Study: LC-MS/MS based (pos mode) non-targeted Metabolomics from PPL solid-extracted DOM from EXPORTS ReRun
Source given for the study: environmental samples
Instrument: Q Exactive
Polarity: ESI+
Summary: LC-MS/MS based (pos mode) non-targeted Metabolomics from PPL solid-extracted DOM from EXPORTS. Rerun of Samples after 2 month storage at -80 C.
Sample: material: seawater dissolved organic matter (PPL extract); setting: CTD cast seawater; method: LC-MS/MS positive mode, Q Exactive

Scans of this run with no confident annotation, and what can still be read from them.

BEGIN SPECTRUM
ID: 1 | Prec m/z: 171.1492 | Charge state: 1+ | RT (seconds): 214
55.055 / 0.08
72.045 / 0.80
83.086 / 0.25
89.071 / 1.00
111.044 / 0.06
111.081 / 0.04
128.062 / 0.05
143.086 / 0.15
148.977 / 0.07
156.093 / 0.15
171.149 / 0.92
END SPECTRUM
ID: Tentatively 3-Cyclohexyl-1,1-dimethylurea, CN(C)C(=O)NC1CCCCC1 (C9H18N2O, [M+H]+). Confidence 0.55.
Structure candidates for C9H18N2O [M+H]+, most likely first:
- 3-Cyclohexyl-1,1-dimethylurea, CN(C)C(=O)NC1CCCCC1 0.55
- not listed 0.45
Peak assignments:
- 55.055 C4H7+
- 72.045 C3H6NO+ loss of C6H13N
- 83.086 C6H11+ loss of C3H8N2O
- 89.071 C3H9N2O+ loss of C6H10
- 171.149 C9H19N2O+ precursor

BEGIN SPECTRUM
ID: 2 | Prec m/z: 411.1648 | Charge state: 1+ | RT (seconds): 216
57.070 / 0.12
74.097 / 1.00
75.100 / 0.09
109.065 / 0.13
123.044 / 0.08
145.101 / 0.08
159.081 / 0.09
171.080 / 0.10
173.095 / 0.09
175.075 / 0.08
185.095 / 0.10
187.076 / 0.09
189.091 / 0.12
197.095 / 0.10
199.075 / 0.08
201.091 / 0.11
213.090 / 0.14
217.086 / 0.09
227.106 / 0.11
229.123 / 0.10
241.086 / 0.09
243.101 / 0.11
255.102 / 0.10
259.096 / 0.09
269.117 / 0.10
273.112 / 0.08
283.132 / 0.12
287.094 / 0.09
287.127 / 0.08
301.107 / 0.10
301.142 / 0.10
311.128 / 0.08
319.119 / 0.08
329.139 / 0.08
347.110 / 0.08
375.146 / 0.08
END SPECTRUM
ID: Ion formula probably C20H27O9+. This scan alone may not settle the call.

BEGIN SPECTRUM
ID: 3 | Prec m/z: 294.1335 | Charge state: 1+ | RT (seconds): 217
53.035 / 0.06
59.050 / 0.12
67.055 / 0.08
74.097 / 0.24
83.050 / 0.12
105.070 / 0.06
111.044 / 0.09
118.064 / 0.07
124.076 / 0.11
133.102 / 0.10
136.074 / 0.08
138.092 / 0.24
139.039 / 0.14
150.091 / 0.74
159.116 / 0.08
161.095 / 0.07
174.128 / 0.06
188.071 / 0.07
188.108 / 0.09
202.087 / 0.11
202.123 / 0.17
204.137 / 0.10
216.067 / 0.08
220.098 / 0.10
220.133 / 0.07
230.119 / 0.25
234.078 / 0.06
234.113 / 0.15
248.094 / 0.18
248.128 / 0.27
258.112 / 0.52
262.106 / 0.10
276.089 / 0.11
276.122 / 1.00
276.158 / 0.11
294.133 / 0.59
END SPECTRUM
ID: C15H20NO5+; most likely C15H19NO5 as [M+H]+. No structure assigned. Confidence 0.79.
Peak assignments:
- 59.050 C3H7O+
- 67.055 C5H7+
- 74.097 C4H12N+
- 83.050 C5H7O+
- 105.070 C8H9+
- 111.044 C6H7O2+
- 124.076 C7H10NO+
- 133.102 C10H13+
- 138.092 C8H12NO+
- 139.039 C7H7O3+
- 150.091 C9H12NO+
- 159.116 C12H15+
- 174.128 C12H16N+
- 188.071 C11H10NO2+
- 188.108 C12H14NO+
- 202.087 C12H12NO2+ loss of C3H8O3
- 202.123 C13H16NO+ loss of C2H4O4
- 216.067 C12H10NO3+ loss of C3H10O2
- 220.098 C12H14NO3+ loss of C3H6O2
- 220.133 C13H18NO2+ loss of C2H2O3
- 230.119 C14H16NO2+ loss of CH2O2 + H2O
- 234.113 C13H16NO3+ loss of C2H4O2
- 258.112 C15H16NO3+ loss of 2 H2O
- 294.133 C15H20NO5+ precursor

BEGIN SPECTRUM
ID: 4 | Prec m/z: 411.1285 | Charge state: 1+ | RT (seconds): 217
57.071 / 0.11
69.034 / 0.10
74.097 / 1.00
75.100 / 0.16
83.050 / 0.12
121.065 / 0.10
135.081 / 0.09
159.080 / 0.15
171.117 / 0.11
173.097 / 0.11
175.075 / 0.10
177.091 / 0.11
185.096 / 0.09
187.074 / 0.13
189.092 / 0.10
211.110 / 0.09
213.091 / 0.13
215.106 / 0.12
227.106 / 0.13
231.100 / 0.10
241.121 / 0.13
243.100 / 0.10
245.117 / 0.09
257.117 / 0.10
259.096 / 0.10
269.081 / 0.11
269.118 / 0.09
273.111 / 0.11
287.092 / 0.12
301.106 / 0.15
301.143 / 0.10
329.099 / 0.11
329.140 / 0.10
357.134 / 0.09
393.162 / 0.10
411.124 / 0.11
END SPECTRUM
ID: C19H23O10+; most likely C19H22O10 as [M+H]+. No structure assigned.

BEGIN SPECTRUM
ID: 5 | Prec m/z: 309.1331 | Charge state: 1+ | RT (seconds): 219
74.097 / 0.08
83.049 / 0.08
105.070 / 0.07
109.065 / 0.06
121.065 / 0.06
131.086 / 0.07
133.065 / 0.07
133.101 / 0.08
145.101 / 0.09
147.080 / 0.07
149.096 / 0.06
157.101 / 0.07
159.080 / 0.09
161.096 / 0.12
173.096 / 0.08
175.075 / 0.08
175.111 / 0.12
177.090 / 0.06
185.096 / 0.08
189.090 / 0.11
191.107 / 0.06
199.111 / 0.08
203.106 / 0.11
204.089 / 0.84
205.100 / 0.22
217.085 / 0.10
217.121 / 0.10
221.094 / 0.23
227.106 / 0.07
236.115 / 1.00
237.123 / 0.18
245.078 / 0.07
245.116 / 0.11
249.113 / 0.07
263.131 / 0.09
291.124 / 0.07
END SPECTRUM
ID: Ion formula probably C16H21O6+. This scan alone may not settle the call. Some main peaks are unassigned, so the spectrum may be mixed.

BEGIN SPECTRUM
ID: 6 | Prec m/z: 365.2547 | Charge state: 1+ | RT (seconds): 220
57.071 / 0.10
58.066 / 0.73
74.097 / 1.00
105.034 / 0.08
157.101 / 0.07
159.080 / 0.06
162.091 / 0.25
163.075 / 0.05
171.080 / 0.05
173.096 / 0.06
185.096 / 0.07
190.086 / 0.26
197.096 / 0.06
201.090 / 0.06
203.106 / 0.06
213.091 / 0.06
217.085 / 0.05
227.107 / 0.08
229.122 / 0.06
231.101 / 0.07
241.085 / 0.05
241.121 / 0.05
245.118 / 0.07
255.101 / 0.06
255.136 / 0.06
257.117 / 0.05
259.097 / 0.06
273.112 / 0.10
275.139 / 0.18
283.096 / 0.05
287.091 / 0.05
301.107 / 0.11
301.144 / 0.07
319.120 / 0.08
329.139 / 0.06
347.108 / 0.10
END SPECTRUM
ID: Ion formula probably C19H33N4O3+. This ion alone may not settle the call. Confidence 0.55.
Peak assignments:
- 57.071 C4H9+
- 58.066 C3H8N+
- 74.097 C4H12N+
- 105.034 C7H5O+
- 157.101 C12H13+
- 159.080 C11H11O+
- 162.091 C10H12NO+
- 163.075 C10H11O2+
- 171.080 C12H11O+
- 173.096 C12H13O+
- 190.086 C11H12NO2+
- 197.096 C14H13O+

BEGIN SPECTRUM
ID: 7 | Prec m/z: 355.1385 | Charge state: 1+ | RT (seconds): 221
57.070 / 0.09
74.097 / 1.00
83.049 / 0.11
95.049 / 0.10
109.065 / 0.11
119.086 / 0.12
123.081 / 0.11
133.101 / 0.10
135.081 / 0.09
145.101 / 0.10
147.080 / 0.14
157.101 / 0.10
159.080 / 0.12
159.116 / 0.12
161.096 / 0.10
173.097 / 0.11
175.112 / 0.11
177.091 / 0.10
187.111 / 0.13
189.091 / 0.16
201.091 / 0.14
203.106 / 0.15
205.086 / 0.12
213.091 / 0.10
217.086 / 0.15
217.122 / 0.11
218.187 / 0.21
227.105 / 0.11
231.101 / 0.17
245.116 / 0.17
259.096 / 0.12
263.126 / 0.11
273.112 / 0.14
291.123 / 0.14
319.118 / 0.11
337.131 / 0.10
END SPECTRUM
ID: C17H23O8+; most likely C17H22O8 as [M+H]+. No structure assigned.

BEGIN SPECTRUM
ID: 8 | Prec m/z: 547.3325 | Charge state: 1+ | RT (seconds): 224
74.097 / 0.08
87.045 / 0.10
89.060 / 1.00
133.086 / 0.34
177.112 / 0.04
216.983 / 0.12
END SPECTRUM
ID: Likely dodecaethylene glycol, OCCOCCOCCOCCOCCOCCOCCOCCOCCOCCOCCOCCO (C24H50O13, [M+H]+). Class: Organooxygen compounds. Confidence 0.83.
Structure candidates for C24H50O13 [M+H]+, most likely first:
- dodecaethylene glycol, OCCOCCOCCOCCOCCOCCOCCOCCOCCOCCOCCOCCO 0.83
- not listed 0.17
Peak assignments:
- 87.045 C4H7O2+
- 89.060 C4H9O2+ (*CCOCCO)
- 133.086 C6H13O3+ (*CCOCCOCCO)
- 177.112 C8H17O4+ (*CCOCCOCCOCCO)
- 216.983 C3H5O11+

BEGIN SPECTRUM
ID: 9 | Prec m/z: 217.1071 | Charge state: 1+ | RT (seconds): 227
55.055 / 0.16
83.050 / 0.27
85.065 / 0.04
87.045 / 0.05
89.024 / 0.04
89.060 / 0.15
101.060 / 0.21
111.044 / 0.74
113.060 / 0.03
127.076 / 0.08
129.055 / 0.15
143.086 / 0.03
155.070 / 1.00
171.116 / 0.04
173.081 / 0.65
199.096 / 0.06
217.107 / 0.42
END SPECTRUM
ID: C10H17O5+; most likely C10H16O5 as [M+H]+. No structure assigned. Confidence 0.88.
Structure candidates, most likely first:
- Lactone G (AA-DEG), O=C1CCCCC(=O)OCCOCCO1 as [M+H]+ 0.30
- bis(2-hydroxyethyl) hexanedioate, O=C(CCCCC(=O)OCCO)OCCO as [M+H-H2O]+ 0.14
- not listed 0.56
Peak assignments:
- 55.055 C4H7+
- 83.050 C5H7O+
- 87.045 C4H7O2+
- 89.060 C4H9O2+
- 101.060 C5H9O2+
- 111.044 C6H7O2+
- 127.076 C7H11O2+ loss of C3H6O3
- 129.055 C6H9O3+ loss of C4H8O2
- 155.070 C8H11O3+ loss of C2H6O2
- 173.081 C8H13O4+ loss of C2H4O
- 217.107 C10H17O5+ precursor

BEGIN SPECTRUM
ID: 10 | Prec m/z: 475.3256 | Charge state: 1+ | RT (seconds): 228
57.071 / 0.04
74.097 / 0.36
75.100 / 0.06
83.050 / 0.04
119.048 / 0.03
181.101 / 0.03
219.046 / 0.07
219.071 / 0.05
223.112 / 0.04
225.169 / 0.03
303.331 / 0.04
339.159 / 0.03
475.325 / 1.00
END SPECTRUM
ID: C24H44N4NaO4+; most likely C24H44N4O4 as [M+Na]+. No structure assigned. This ion alone may not settle the call. Confidence 0.73.
Peak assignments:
- 57.071 C4H9+
- 74.097 C4H12N+
- 83.050 C5H7O+
- 181.101 C14H13+
- 223.112 C16H15O+
- 225.169 C9H22N4NaO+
- 475.325 C24H44N4NaO4+ precursor

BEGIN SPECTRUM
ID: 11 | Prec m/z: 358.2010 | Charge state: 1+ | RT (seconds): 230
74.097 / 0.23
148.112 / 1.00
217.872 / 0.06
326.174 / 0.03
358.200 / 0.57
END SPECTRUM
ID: Ion formula probably C21H28NO4+. Confidence 0.87.
Peak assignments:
- 74.097 C4H12N+
- 148.112 C10H14N+
- 358.200 C21H28NO4+ precursor

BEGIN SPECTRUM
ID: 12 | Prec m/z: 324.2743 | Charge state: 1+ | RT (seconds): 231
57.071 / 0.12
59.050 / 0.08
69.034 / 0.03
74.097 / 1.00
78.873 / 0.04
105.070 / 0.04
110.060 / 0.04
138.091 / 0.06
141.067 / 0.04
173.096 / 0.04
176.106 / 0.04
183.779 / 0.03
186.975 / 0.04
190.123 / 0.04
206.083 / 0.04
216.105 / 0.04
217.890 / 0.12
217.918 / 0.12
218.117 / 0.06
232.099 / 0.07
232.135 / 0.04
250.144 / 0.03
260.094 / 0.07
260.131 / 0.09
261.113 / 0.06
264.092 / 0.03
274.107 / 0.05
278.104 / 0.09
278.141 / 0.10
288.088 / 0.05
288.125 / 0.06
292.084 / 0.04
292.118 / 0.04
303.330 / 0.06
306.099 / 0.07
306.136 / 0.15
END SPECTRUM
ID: Ion formula probably C16H38NO5+. Confidence 0.57.
Peak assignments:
- 57.071 C4H9+
- 59.050 C3H7O+
- 105.070 C8H9+

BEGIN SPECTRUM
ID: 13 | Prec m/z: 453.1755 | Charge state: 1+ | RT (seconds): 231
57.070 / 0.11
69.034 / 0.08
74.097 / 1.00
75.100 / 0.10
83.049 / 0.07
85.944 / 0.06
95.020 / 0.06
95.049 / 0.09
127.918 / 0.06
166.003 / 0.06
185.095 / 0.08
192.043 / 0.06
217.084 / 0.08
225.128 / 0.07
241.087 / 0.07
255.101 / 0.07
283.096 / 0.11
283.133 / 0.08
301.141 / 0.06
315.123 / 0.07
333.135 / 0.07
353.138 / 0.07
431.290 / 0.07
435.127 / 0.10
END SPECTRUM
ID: Fragments with one fitting formula: 95.049 C6H7O+, 83.049 C5H7O+, 74.097 C4H12N+, 69.034 C4H5O+, 57.070 C4H9+.

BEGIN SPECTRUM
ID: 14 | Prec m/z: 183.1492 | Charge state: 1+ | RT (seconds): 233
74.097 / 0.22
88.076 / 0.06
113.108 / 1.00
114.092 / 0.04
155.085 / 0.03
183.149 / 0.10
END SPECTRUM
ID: C10H19N2O+; most likely C10H18N2O as [M+H]+. No structure assigned. Confidence 0.75.
Peak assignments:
- 74.097 C4H12N+
- 88.076 C4H10NO+ loss of C6H9N
- 113.108 C6H13N2+ loss of C4H6O
- 183.149 C10H19N2O+ precursor

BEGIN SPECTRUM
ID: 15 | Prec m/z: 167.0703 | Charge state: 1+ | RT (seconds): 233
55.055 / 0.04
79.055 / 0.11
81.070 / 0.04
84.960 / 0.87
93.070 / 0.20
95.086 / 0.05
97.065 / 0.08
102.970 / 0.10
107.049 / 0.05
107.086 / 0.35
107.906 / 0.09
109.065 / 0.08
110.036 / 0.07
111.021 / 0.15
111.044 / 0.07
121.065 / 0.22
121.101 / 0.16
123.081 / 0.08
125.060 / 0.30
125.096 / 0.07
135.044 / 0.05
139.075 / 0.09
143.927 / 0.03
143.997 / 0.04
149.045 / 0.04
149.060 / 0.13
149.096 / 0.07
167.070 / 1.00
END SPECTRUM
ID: C9H11O3+; most likely C9H10O3 as [M+H]+. No structure assigned. Confidence 0.81.
Structure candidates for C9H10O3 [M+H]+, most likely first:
- 3-phenyllactic acid, O=C(O)C(O)Cc1ccccc1 0.06
- 3-[5-(hydroxymethyl)furan-2-yl]-2-methylprop-2-enal, CC(C=O)=Cc1ccc(CO)o1 0.04
- not listed 0.90
Peak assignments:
- 55.055 C4H7+
- 79.055 C6H7+ loss of C3H4O3
- 81.070 C6H9+ loss of C3H2O3
- 93.070 C7H9+ loss of C2H2O3
- 95.086 C7H11+ loss of C2O3
- 97.065 C6H9O+ loss of C3H2O2
- 107.049 C7H7O+ loss of C2H4O2
- 109.065 C7H9O+ loss of C2H2O2
- 111.044 C6H7O2+ loss of C3H4O
- 121.065 C8H9O+ loss of CH2O2
- 123.081 C8H11O+ loss of CO2
- 125.060 C7H9O2+ loss of C2H2O
- 135.044 C8H7O2+ loss of CH4O
- 139.075 C8H11O2+ loss of CO
- 149.060 C9H9O2+ loss of H2O
- 167.070 C9H11O3+ precursor

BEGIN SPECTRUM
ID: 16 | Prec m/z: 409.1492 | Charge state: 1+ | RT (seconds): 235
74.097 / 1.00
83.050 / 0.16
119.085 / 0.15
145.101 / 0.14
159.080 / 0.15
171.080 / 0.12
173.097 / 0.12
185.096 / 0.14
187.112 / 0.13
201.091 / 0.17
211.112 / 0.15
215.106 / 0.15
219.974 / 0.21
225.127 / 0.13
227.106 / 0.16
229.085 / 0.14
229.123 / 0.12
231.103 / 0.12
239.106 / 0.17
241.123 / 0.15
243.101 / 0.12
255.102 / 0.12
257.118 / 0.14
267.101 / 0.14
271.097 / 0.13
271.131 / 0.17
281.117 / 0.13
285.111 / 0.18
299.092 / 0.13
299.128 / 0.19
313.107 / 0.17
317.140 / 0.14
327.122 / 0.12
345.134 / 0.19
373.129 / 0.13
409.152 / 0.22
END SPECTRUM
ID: C20H25O9+; most likely C20H24O9 as [M+H]+. No structure assigned. Confidence 0.93.
Structure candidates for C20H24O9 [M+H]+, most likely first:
- Eurycomanone, C=C1C(O)C2(O)OCC34C(CC5C(C)=CC(=O)C(O)C5(C)C23)OC(=O)C(O)C14O 0.20
- CC1=CC(=O)C(O)C2(C)C1CC1OC(=O)C(O)C3(O)C(C)C4(O)C(=O)OCC13C42 0.11
- CC1C(=O)OC2C(O)C34C5CC(C(C)(C)C)C36CC(=O)OC6OC4(C(=O)O5)C12O 0.07
- CC1C(=O)OC2CC34C5OC(=O)C3(OC3OC(=O)C(O)C34C(C(C)(C)C)C5O)C21 0.04
- not listed 0.58
Peak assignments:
- 83.050 C5H7O+
- 119.085 C9H11+
- 145.101 C11H13+
- 159.080 C11H11O+
- 171.080 C12H11O+
- 173.097 C12H13O+
- 185.096 C13H13O+
- 187.112 C13H15O+
- 201.091 C13H13O2+
- 211.112 C15H15O+
- 225.127 C16H17O+
- 229.123 C15H17O2+
- 231.103 C14H15O3+
- 241.123 C16H17O2+
- 243.101 C15H15O3+
- 255.102 C16H15O3+
- 257.118 C16H17O3+
- 271.097 C16H15O4+
- 281.117 C18H17O3+
- 299.092 C17H15O5+
- 299.128 C18H19O4+
- 313.107 C18H17O5+ loss of C2H8O4
- 317.140 C18H21O5+ loss of C2H4O4
- 345.134 C19H21O6+ loss of CH2O2 + H2O
- 373.129 C20H21O7+ loss of 2 H2O
- 409.152 C20H25O9+ precursor
